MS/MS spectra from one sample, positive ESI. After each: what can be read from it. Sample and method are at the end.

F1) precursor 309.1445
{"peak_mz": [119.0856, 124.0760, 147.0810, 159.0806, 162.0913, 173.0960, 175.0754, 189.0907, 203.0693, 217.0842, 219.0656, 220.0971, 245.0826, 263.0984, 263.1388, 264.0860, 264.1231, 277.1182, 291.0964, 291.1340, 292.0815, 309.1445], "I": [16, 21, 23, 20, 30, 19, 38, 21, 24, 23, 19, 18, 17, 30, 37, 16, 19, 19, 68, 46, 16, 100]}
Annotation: Best ion formula, uncertain: C15H21N2O5+. Elutes at 2.4 min.
Peak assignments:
- 119.0856: C9H11+
- 124.0760: C7H10NO+
- 147.0810: C10H11O+
- 159.0806: C11H11O+
- 162.0913: C10H12NO+
- 173.0960: C12H13O+
- 175.0754: C11H11O2+
- 189.0907: C12H13O2+
- 219.0656: C12H11O4+ (loss of C3H10N2O)
- 220.0971: C12H14NO3+ (loss of C3H7NO2)
- 245.0826: C14H13O4+ (loss of CH8N2O)
- 264.1231: C14H18NO4+ (loss of CH3NO)
- 291.1340: C15H19N2O4+ (loss of H2O)
- 309.1445: C15H21N2O5+ precursor

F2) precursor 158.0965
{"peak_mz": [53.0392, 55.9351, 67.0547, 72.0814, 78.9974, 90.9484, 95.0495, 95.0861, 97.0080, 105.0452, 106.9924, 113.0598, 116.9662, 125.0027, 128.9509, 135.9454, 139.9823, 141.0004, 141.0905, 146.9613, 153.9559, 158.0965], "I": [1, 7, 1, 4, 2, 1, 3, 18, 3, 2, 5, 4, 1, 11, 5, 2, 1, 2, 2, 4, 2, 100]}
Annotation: By mass alone: 95.0861 C7H11+, 53.0392 C4H5+. Elutes at 2.4 min.

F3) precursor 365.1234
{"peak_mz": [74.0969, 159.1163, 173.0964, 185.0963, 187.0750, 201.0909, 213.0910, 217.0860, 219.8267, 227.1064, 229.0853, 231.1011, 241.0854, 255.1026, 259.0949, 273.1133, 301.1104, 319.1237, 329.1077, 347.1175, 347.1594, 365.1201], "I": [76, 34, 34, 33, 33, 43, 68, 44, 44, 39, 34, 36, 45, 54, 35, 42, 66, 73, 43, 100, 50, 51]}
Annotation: Ion C18H21O8+, likely [M+H]+ of C18H20O8; structure open. Elutes at 2.5 min.

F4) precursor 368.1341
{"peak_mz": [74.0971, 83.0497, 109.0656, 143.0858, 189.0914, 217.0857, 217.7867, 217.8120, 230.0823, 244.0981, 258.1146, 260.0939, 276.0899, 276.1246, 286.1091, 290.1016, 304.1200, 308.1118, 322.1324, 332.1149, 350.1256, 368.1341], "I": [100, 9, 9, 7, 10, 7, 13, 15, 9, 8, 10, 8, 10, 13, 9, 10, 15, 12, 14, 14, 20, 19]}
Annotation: Ion C17H22NO8+, likely [M+H]+ of C17H21NO8; structure open. Elutes at 2.5 min.
Peak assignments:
- 74.0971: C4H12N+
- 83.0497: C5H7O+
- 109.0656: C7H9O+
- 143.0858: C11H11+
- 189.0914: C12H13O2+
- 217.0857: C13H13O3+
- 230.0823: C13H12NO3+
- 244.0981: C14H14NO3+
- 276.1246: C15H18NO4+ (loss of C2H4O4)
- 286.1091: C16H16NO4+ (loss of CH6O4)
- 290.1016: C12H18O8+•
- 304.1200: C16H18NO5+ (loss of CH2O2 + H2O)
- 332.1149: C17H18NO6+ (loss of 2 H2O)
- 350.1256: C17H20NO7+ (loss of H2O)
- 368.1341: C17H22NO8+ precursor

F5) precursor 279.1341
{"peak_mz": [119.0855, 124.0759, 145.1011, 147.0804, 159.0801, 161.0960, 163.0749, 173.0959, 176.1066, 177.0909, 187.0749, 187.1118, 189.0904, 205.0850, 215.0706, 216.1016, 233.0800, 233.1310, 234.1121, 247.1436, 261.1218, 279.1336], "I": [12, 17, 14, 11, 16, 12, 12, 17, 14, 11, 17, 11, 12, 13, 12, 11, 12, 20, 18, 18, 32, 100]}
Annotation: Ion C14H19N2O4+, likely [M+H]+ of C14H18N2O4; structure open. This scan alone may not settle the call. Elutes at 2.5 min.
Peak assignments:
- 119.0855: C9H11+
- 124.0759: C7H10NO+
- 145.1011: C11H13+
- 147.0804: C10H11O+
- 159.0801: C11H11O+
- 161.0960: C11H13O+
- 173.0959: C12H13O+
- 177.0909: C11H13O2+
- 187.1118: C13H15O+ (loss of CH4N2O3)
- 215.0706: C13H11O3+ (loss of CH8N2O)
- 279.1336: C14H19N2O4+ precursor
Candidates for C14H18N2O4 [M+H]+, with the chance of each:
- C=CCC1(C(C)C#CC(C)O)C(=O)NC(=O)N(C)C1=O: 0.10
- not listed: 0.90

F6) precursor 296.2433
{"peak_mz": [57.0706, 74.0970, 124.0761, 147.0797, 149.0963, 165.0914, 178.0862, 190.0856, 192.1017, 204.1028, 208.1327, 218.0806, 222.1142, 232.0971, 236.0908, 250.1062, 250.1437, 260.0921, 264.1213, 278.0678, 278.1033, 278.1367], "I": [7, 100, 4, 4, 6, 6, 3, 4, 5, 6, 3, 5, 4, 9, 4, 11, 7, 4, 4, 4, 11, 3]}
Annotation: Best ion formula, uncertain: C14H34NO5+. This spectrum alone may not be enough to confirm it. Elutes at 2.4 min.
Peak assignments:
- 57.0706: C4H9+
- 149.0963: C10H13O+

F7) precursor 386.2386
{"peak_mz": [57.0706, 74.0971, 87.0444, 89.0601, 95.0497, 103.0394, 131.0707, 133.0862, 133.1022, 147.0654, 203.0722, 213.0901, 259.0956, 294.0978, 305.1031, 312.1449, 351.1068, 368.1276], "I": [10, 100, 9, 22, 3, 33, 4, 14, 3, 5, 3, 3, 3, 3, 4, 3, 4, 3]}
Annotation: Best ion formula, uncertain: C16H36NO9+. Elutes at 2.6 min.
Peak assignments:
- 57.0706: C4H9+
- 87.0444: C4H7O2+
- 89.0601: C4H9O2+
- 103.0394: C4H7O3+
- 131.0707: C6H11O3+
- 133.0862: C6H13O3+
- 147.0654: C6H11O4+

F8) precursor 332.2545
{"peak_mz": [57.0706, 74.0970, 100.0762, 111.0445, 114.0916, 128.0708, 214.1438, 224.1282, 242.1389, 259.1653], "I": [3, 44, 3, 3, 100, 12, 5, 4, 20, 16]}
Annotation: Best ion formula, uncertain: C16H34N3O4+. Elutes at 2.4 min.
Peak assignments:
- 74.0970: C4H12N+
- 114.0916: C6H12NO+
- 128.0708: C6H10NO2+
- 214.1438: C11H20NO3+
- 259.1653: C12H23N2O4+ (loss of C4H11N)

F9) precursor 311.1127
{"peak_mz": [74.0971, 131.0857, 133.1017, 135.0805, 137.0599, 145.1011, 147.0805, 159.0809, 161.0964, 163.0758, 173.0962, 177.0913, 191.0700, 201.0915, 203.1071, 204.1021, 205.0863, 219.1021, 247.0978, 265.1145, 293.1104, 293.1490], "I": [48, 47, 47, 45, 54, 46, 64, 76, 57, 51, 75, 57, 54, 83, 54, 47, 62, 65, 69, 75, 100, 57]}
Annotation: Ion C15H19O7+, likely [M+H]+ of C15H18O7; structure open. Elutes at 2.6 min.
Peak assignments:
- 131.0857: C10H11+
- 133.1017: C10H13+
- 135.0805: C9H11O+
- 137.0599: C8H9O2+
- 145.1011: C11H13+
- 147.0805: C10H11O+
- 159.0809: C11H11O+
- 161.0964: C11H13O+
- 163.0758: C10H11O2+
- 173.0962: C12H13O+
- 177.0913: C11H13O2+
- 191.0700: C11H11O3+
- 201.0915: C13H13O2+
- 203.1071: C13H15O2+
- 205.0863: C12H13O3+
- 219.1021: C13H15O3+ (loss of C2H4O4)
- 247.0978: C14H15O4+ (loss of CH2O2 + H2O)

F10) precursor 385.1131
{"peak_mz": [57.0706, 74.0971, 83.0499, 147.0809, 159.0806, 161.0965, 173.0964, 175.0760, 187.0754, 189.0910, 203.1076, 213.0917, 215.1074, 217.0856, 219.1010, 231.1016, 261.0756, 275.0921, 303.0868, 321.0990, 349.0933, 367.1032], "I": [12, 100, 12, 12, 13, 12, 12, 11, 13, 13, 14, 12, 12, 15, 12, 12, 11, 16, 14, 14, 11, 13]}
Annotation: Best ion formula, uncertain: C17H21O10+. Elutes at 2.4 min.
Peak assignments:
- 57.0706: C4H9+
- 83.0499: C5H7O+
- 147.0809: C10H11O+
- 159.0806: C11H11O+
- 161.0965: C11H13O+
- 173.0964: C12H13O+
- 175.0760: C11H11O2+
- 187.0754: C12H11O2+
- 189.0910: C12H13O2+
- 203.1076: C13H15O2+
- 213.0917: C14H13O2+
- 215.1074: C14H15O2+
- 231.1016: C14H15O3+
- 275.0921: C15H15O5+
- 303.0868: C16H15O6+ (loss of CH6O4)
- 321.0990: C16H17O7+ (loss of CH2O2 + H2O)
- 349.0933: C17H17O8+ (loss of 2 H2O)
- 367.1032: C17H19O9+ (loss of H2O)

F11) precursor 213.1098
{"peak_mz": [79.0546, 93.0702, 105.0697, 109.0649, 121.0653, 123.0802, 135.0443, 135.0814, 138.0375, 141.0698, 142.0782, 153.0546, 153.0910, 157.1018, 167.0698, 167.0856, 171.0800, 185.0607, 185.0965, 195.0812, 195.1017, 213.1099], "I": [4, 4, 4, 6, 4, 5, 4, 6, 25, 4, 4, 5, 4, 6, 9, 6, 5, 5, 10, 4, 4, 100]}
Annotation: Unknown. Elutes at 2.4 min.

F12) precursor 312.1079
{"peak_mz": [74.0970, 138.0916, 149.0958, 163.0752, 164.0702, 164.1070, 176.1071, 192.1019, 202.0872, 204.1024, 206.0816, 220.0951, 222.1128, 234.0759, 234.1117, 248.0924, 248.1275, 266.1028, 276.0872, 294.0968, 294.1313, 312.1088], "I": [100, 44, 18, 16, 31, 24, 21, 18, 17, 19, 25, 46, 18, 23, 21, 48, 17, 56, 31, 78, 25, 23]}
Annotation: Ion C14H18NO7+, likely [M+H]+ of C14H17NO7; structure open. Elutes at 2.6 min.
Peak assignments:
- 74.0970: C4H12N+
- 138.0916: C8H12NO+
- 149.0958: C10H13O+
- 163.0752: C10H11O2+
- 164.0702: C9H10NO2+
- 164.1070: C10H14NO+
- 176.1071: C11H14NO+
- 192.1019: C11H14NO2+
- 202.0872: C12H12NO2+
- 204.1024: C12H14NO2+
- 206.0816: C11H12NO3+
- 222.1128: C12H16NO3+ (loss of C2H2O4)
- 248.0924: C13H14NO4+ (loss of CH2O2 + H2O)
- 266.1028: C13H16NO5+ (loss of CH2O2)
- 276.0872: C14H14NO5+ (loss of 2 H2O)
- 312.1088: C14H18NO7+ precursor

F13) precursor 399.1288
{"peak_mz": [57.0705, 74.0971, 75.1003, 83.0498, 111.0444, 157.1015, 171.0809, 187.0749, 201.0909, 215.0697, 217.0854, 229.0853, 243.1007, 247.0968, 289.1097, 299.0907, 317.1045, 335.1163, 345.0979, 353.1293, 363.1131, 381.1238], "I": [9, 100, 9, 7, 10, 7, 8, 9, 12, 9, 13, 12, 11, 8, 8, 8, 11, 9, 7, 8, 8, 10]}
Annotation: Best ion formula, uncertain: C18H23O10+. Another ion of the same compound would help confirm this. Much of the strong signal is not assigned to this ion. Elutes at 2.4 min.

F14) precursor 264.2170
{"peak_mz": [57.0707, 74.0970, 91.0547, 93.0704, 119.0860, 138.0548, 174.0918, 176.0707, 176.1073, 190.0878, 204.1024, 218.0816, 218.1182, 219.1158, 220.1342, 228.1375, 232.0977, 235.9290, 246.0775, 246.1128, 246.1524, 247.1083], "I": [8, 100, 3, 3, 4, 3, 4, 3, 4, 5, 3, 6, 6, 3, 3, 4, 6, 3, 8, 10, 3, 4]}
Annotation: Best ion formula, uncertain: C13H30NO4+. Elutes at 2.4 min.
Peak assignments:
- 57.0707: C4H9+
- 74.0970: C4H12N+

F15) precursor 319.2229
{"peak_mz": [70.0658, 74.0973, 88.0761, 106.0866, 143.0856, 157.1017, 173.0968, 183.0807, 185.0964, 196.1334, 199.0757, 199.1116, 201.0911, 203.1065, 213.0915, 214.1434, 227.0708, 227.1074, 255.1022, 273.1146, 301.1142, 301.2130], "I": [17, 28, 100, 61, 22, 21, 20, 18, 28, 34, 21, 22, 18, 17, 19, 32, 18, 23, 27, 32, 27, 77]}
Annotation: Best ion formula, uncertain: C15H31N2O5+. Elutes at 2.6 min.

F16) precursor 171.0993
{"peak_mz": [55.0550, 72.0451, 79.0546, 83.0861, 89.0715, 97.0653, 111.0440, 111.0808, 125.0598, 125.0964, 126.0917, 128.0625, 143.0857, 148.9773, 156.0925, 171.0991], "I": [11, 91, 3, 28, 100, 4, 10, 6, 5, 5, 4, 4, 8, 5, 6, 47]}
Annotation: By mass alone: 111.0440 C6H7O2+. Elutes at 2.4 min.

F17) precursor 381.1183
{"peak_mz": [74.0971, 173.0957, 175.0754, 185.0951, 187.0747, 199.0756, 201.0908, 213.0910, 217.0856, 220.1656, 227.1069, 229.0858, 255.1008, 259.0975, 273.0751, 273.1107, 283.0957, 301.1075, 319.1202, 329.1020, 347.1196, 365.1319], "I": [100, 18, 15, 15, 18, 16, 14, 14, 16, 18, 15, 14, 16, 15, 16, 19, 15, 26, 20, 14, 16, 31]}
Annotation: Composition C18H21O9+; not identified further. This scan alone may not settle the call. Elutes at 2.5 min.

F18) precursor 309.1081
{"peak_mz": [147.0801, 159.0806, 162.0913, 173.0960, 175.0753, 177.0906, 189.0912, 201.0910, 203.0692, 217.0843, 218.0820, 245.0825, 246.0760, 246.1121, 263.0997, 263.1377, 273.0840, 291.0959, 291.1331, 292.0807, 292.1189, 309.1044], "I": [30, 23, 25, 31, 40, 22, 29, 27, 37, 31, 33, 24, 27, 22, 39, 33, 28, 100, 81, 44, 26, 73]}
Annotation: Best ion formula, uncertain: C14H17N2O6+. This scan alone may not settle the call. Elutes at 2.4 min.

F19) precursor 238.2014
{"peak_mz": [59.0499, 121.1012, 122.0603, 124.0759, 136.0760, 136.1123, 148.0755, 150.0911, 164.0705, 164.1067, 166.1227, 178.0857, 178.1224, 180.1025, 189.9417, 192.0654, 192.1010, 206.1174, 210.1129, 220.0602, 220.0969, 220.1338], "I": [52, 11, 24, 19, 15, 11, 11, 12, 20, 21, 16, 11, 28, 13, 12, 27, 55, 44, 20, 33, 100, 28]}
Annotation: No confident match or formula. Elutes at 2.6 min.

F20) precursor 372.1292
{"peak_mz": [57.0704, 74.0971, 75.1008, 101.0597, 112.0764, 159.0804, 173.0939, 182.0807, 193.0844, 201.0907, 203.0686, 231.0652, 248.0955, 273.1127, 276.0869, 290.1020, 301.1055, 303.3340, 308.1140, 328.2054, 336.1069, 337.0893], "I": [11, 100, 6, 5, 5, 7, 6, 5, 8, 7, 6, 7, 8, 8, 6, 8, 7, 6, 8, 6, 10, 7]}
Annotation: Ion C16H22NO9+, likely [M+H]+ of C16H21NO9; structure open. This scan alone may not settle the call. Elutes at 2.4 min.
Peak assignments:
- 57.0704: C4H9+
- 74.0971: C4H12N+
- 101.0597: C5H9O2+
- 112.0764: C6H10NO+
- 159.0804: C11H11O+
- 231.0652: C13H11O4+
- 276.0869: C14H14NO5+ (loss of C2H8O4)
- 308.1140: C15H18NO6+ (loss of CH2O2 + H2O)

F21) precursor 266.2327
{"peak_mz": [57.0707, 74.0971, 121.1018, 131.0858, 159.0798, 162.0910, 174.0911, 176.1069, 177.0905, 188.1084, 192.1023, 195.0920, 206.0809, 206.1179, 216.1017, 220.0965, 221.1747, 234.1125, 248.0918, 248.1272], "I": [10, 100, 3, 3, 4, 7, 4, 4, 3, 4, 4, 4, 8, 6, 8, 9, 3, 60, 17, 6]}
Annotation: Best ion formula, uncertain: C13H32NO4+. This spectrum alone may not be enough to confirm it. Elutes at 2.6 min.
Peak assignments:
- 57.0707: C4H9+

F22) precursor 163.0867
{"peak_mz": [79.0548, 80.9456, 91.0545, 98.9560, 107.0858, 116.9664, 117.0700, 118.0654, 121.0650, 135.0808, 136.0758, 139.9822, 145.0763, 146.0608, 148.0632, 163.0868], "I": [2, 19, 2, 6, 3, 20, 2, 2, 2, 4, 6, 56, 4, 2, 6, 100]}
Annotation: Best ion formula, uncertain: C9H11N2O+. Elutes at 2.4 min.

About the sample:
Source given for the study: environmental samples
MS platform: Q Exactive HF
Preparation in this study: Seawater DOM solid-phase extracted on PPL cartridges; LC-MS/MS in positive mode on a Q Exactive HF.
Extract: PPL solid-phase extraction
Setting: ocean cast 12
Material: seawater dissolved organic matter
Method: LC-MS/MS positive mode, Q Exactive HF
Study: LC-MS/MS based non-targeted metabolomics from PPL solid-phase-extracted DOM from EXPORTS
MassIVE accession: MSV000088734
